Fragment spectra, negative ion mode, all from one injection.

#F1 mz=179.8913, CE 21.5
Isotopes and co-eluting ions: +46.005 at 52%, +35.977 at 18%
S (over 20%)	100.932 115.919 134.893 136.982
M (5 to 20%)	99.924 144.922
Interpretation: Reads as inorganic or metal-containing ion. Estimated probability 0.80. Observed at 1.6 min.

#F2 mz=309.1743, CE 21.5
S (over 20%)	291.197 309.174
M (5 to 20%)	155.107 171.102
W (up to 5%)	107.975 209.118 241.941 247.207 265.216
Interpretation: Best ion formula, uncertain: C14H29O5S-. The call may need more than this one scan. The spectrum may be mixed. Observed at 1.6 min.

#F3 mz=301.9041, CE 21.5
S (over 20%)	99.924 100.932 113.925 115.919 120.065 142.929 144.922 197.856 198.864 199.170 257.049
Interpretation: Reads as inorganic or metal-containing ion. Estimated probability 0.80. The spectrum may be mixed. Observed at 1.6 min.

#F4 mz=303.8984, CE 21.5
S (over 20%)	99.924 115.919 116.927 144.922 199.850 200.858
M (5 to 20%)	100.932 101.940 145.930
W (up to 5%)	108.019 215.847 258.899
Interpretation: Reads as inorganic or metal-containing ion. Estimated probability 0.80. Observed at 1.6 min.

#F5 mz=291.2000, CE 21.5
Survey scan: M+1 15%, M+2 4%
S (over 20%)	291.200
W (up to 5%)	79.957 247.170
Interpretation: Best ion formula, uncertain: C15H31O3S-. A better scan would help confirm this. Estimated probability 0.70. Observed at 1.5 min.
Candidates for C15H32O3S [M-H]-, with the chance of each: pentadecane-1-sulfonic acid, CCCCCCCCCCCCCCCS(=O)(=O)O: 0.16 | pentadecane-5-sulfonic acid, CCCCCCCCCCC(CCCC)S(=O)(=O)O: 0.03 | pentadecane-4-sulfonic acid, CCCCCCCCCCCC(CCC)S(=O)(=O)O: 0.03 | other: 0.78

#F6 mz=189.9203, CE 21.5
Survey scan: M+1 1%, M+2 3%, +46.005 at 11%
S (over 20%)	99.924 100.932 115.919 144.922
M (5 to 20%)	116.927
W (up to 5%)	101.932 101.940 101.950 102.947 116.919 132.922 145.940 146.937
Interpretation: Reads as inorganic or metal-containing ion. Estimated probability 0.80. Observed at 1.5 min.

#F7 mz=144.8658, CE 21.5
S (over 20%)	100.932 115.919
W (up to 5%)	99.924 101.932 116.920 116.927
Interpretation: Reads as inorganic or metal-containing ion. Estimated probability 0.80. The spectrum may be mixed. Observed at 1.6 min.

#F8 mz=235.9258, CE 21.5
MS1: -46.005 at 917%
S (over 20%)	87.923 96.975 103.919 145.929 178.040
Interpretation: Reads as inorganic or metal-containing ion. Estimated probability 0.65. Observed at 1.6 min.

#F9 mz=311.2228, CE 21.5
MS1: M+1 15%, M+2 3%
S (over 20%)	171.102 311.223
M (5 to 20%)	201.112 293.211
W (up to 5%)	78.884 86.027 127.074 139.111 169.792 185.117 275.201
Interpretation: C18H31O4-; most likely C18H32O4 as [M-H]-. No structure assigned. A better scan would help confirm this. Estimated probability 0.92. Observed at 1.6 min.
Peak formulas, by exact mass: m/z 171.102 C9H15O3- | m/z 201.112 C10H17O4- | m/z 275.201 C18H27O2- loss of 2 H2O | m/z 293.211 C18H29O3- loss of H2O | m/z 311.223 C18H31O4- (precursor)

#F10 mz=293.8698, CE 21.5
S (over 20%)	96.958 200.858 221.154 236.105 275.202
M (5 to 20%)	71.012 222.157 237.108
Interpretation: Reads as inorganic or metal-containing ion. A better scan would help confirm this. Estimated probability 0.78. The spectrum may be mixed. Observed at 1.5 min.

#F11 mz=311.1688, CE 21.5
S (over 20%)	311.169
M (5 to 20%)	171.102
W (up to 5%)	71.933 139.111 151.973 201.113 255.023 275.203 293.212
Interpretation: Best ion formula, uncertain: C17H27O3S-. A better scan would help confirm this. The spectrum may be mixed. Observed at 1.6 min.

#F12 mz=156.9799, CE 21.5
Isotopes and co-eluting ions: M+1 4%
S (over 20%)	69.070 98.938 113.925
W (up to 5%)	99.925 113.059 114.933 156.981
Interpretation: Reads as inorganic or metal-containing ion. Estimated probability 0.80. Observed at 1.6 min.

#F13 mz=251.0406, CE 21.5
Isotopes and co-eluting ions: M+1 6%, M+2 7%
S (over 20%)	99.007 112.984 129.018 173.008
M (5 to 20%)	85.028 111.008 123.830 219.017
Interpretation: The ion is C8H11O9-. Observed at 1.5 min.

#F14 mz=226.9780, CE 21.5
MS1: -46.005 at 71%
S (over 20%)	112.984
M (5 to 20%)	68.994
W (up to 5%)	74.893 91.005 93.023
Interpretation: Reads as inorganic or metal-containing ion. Estimated probability 0.65. Observed at 1.5 min.

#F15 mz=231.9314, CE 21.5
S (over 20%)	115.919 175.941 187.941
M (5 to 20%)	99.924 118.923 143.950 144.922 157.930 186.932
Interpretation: Reads as inorganic or metal-containing ion. Estimated probability 0.80. Observed at 1.6 min.

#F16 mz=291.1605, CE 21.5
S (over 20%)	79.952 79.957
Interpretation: Best ion formula, uncertain: C17H23O4-. A better scan would help confirm this. The spectrum may be mixed. Observed at 1.6 min.

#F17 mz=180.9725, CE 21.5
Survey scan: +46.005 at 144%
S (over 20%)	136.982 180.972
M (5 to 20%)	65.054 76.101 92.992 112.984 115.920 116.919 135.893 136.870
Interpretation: Reads as inorganic or metal-containing ion. Estimated probability 0.80. Observed at 1.6 min.

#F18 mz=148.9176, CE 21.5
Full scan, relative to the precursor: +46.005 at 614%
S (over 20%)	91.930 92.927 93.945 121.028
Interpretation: Reads as inorganic or metal-containing ion. A better scan would help confirm this. Estimated probability 0.78. Observed at 1.6 min.

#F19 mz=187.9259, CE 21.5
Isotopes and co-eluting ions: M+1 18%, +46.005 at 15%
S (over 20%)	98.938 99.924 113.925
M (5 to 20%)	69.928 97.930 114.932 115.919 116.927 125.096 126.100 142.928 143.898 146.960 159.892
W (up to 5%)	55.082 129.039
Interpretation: Reads as inorganic or metal-containing ion. Estimated probability 0.80. Observed at 1.6 min.

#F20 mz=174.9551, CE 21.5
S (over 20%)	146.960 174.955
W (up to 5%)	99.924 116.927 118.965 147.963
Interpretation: Likely calcium adduct ion: CaC3H3O6-. Estimated probability 0.89. Observed at 1.5 min.

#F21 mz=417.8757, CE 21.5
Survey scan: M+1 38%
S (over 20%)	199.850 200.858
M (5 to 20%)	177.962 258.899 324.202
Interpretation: Reads as inorganic or metal-containing ion. Estimated probability 0.80. Observed at 1.5 min.

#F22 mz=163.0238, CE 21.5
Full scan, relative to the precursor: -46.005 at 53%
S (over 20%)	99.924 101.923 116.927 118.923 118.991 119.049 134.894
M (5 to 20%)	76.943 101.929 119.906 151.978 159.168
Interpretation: Reads as inorganic or metal-containing ion. Estimated probability 0.80. Observed at 1.5 min.

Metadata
Species: Solanum lycopersicum
MS platform: Thermo Q Exactive Plus Orbitrap
Preparation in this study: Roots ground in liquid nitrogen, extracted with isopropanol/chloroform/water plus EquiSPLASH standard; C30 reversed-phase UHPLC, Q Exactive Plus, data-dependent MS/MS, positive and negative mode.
Treatment: control (no waterlogging)
Extract: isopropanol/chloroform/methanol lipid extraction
Material: roots
Strain: Moneymaker
Method: C30 reversed phase, negative mode
Dataset: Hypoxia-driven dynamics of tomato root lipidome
